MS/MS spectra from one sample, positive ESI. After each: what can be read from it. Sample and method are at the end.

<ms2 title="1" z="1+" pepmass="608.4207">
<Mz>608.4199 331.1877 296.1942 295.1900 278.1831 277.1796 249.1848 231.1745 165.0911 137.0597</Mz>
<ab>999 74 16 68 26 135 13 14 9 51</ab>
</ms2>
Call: Tentative composition C36H60NNaO3P+. This ion alone may not settle the call. Eluted at 7.2 min.

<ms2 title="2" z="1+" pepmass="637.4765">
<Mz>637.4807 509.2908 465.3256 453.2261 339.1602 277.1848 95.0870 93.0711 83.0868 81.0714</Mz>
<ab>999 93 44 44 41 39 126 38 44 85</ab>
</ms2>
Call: Tentative composition C39H66NaO5+. A better scan would help confirm this. Eluted at 7.2 min.

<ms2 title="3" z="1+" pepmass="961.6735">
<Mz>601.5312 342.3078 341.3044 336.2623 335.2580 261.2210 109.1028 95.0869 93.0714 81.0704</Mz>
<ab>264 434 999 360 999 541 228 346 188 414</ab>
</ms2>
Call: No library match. No confident formula. By mass alone: 81.0704 C6H9+. Eluted at 7.2 min.

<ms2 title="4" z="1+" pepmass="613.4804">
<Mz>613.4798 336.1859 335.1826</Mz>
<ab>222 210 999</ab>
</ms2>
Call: Tentative composition C37H66NaO5+. This ion alone may not settle the call. Eluted at 7.2 min.

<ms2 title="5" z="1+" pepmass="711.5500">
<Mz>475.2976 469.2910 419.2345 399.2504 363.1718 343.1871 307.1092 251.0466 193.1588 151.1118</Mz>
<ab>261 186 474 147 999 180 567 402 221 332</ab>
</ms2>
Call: Tentative composition C43H76NaO6+. This ion alone may not settle the call. Eluted at 7.2 min.

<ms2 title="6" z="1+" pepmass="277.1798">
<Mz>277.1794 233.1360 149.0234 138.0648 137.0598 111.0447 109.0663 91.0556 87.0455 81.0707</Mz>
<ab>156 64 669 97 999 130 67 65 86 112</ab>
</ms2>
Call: Fragments: 149.0234 C8H5O3+, 137.0598 C8H9O2+, 111.0447 C6H7O2+. Likely formula C17H24O3 ([M+H]+, ion C17H25O3+). Eluted at 7.2 min.

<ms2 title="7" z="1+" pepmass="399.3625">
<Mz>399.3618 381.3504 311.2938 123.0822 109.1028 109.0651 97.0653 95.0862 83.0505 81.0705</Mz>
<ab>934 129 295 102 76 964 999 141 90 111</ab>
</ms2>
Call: Main product ions: 109.0651 C7H9O+, 97.0653 C6H9O+, 95.0862 C7H11+, 81.0705 C6H9+. [M+H]+ of C28H46O; best candidate, uncertain: campest-4-en-3-one, CC(C)C(C)CCC(C)C1CCC2C3CCC4=CC(=O)CCC4(C)C3CCC12C. Likely class: Steroids and steroid derivatives. Eluted at 7.2 min.
Possible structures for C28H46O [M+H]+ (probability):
campest-4-en-3-one, CC(C)C(C)CCC(C)C1CCC2C3CCC4=CC(=O)CCC4(C)C3CCC12C 68%
CCC(C)CCCC(C)C1CCC2C3CCC4=CC(=O)CCC4(C)C3CCC12C 3%
none of these 29%

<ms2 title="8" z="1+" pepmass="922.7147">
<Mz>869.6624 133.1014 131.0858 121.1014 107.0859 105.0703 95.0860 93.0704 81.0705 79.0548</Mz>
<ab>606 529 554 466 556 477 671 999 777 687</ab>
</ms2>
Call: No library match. No confident formula. By mass alone: 107.0859 C8H11+, 95.0860 C7H11+, 93.0704 C7H9+, 81.0705 C6H9+, 79.0548 C6H7+. Eluted at 7.3 min.

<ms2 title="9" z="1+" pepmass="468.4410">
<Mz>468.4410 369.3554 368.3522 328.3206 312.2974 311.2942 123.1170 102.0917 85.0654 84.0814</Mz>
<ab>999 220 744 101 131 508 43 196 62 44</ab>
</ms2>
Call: Peaks explained: 368.3522 C23H46NO2+, 328.3206 C20H42NO2+, 311.2942 C20H39O2+, 102.0917 C5H12NO+, 85.0654 C5H9O+, 84.0814 C5H10N+. Tentatively CCCCCCCCCCCCCCCCCC(=O)OCCN1C(C)(C)CC(O)CC1(C)C or a related isomer (C29H57NO3, [M+H]+). Eluted at 7.3 min.
Possible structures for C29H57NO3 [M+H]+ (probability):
CCCCCCCCCCCCCCCCCC(=O)OCCN1C(C)(C)CC(O)CC1(C)C 62%
none of these 38%

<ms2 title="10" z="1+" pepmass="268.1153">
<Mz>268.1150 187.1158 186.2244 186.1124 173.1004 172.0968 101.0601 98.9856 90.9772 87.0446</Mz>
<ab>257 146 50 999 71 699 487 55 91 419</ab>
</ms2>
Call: Likely formula C11H19NO5 ([M+Na]+, ion C11H19NNaO5+). This ion alone may not settle the call. Eluted at 7.3 min.

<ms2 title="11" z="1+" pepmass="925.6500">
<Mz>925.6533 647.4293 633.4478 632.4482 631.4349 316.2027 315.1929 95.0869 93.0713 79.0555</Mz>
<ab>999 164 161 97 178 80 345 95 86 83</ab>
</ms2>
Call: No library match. No confident formula. Eluted at 7.3 min.

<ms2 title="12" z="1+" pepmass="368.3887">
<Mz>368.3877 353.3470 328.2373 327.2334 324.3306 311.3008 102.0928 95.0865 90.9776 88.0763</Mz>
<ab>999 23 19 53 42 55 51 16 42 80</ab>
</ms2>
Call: Peaks explained: 95.0865 C7H11+, 88.0763 C4H10NO+. Tentative composition C24H50NO+. Eluted at 7.3 min.

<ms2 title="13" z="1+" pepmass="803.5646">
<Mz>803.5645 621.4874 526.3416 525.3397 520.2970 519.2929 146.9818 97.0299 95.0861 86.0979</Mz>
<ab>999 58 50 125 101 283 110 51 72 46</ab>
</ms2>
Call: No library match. No confident formula. By mass alone: 95.0861 C7H11+. Eluted at 7.4 min.

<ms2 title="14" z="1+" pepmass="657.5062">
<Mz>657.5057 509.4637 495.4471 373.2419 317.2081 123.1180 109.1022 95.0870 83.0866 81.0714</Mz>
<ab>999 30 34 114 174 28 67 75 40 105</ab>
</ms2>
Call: Main product ions: 317.2081 C18H30NaO3+, 109.1022 C8H13+, 83.0866 C6H11+. Tentative composition C39H70NaO6+. Eluted at 7.4 min.

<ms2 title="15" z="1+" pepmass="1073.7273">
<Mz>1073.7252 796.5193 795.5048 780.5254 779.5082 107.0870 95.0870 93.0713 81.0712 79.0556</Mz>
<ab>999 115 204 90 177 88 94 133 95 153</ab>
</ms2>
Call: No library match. No confident formula. Eluted at 7.4 min.

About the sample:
Organism or sample type: Zea mays
Mass spectrometer: Q-Exactive
Method: Q-Exactive LC-MS/MS
Health: healthy
Study: 3D-Maize I
